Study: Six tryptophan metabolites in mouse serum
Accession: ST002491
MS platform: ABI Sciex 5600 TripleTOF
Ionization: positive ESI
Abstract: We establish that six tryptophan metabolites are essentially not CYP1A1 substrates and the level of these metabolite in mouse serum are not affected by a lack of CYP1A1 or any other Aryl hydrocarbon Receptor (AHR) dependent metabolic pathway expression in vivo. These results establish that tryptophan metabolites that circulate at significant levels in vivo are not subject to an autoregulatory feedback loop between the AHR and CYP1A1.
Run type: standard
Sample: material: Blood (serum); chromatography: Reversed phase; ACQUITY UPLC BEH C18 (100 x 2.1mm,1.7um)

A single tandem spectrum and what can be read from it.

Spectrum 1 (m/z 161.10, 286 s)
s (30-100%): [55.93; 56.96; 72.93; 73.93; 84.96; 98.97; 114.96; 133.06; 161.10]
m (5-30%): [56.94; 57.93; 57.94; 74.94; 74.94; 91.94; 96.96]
Likely inorganic or metal-containing ion. This scan alone may not settle the call.
